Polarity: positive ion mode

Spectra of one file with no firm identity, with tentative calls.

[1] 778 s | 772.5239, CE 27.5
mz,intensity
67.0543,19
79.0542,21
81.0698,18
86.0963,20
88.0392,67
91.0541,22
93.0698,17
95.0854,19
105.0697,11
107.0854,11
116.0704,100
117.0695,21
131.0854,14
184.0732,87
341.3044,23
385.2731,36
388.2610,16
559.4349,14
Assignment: Fragments with one fitting formula: 131.0854 C10H11+, 117.0695 C9H9+, 116.0704 C5H10NO2+, 107.0854 C8H11+, 105.0697 C8H9+, 95.0854 C7H11+, 93.0698 C7H9+, 91.0541 C7H7+, 88.0392 C3H6NO2+, 86.0963 C5H12N+, 81.0698 C6H9+, 79.0542 C6H7+, 67.0543 C5H7+. Possible markers: 91.0541 (benzyl or tropylium).

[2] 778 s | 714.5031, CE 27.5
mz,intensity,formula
60.0809,3,
86.0963,14,C5H12N+
124.9997,5,C2H6O4P+
184.0731,100,
185.0768,2,
Assignment: C39H73NO8P+; most likely C39H72NO8P as [M+H]+. No structure assigned.

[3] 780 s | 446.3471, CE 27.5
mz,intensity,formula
57.0700,6,C4H9+
67.0543,18,C5H7+
68.9908,8,
71.0854,6,C5H11+
81.0698,7,C6H9+
83.0854,4,
85.1011,6,C6H13+
95.0853,14,C7H11+
109.1011,48,C8H13+
137.0957,4,C9H13O+
155.1065,16,C9H15O2+
173.1169,13,C9H17O3+
183.1744,7,C12H23O+
229.1432,78,C12H21O4+
257.2108,100,C15H29O3+ (loss of C9H19NO3)
258.2144,8,
411.3096,46,C24H43O5+ (loss of H2O + NH3)
412.3105,3,
Assignment: Ion formula probably C24H48NO6+.

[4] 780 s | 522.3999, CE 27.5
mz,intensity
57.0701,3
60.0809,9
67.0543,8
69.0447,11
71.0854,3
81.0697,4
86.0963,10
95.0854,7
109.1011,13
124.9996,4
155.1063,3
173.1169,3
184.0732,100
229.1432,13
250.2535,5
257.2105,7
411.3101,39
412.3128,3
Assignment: Fragments with one fitting formula: 109.1011 C8H13+, 95.0854 C7H11+, 86.0963 C5H12N+, 69.0447 C3H5N2+, 67.0543 C5H7+, 60.0809 C3H10N+.

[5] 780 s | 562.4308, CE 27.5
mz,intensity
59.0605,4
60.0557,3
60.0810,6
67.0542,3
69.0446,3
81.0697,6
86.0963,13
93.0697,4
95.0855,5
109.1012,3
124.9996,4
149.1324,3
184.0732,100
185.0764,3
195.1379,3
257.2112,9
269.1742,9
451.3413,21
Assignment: Fragments with one fitting formula: 86.0963 C5H12N+, 81.0697 C6H9+, 60.0810 C3H10N+.

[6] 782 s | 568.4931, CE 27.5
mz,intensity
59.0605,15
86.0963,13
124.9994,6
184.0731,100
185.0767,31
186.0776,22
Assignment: Fragments with one fitting formula: 86.0963 C5H12N+, 59.0605 C2H7N2+.

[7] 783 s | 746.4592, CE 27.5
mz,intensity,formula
57.0701,4,C4H9+
60.0810,3,
67.0545,4,C5H7+
71.0855,4,C5H11+
79.0541,7,C6H7+
81.0697,7,C6H9+
86.0963,19,C5H12N+
91.0542,7,C7H7+
93.0698,5,C7H9+
95.0853,7,C7H11+
105.0697,4,
117.0697,3,
124.9994,6,C2H6O4P+
146.9817,4,
184.0732,100,
185.0764,9,
341.3045,5,C21H41O3+
561.4514,8,C35H61O5+ (loss of C3H8NO6P)
Assignment: A weak lead: PC 30:4;O3, C38H68NO11P, [M+H]+.

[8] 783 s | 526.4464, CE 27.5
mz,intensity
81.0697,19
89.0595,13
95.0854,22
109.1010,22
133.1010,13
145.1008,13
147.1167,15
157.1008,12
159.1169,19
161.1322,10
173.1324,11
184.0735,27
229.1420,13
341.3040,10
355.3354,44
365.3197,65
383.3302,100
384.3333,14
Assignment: Ion formula probably C31H60NO5+. The call may need more than this one scan. Much of the strong signal is not assigned to this ion.
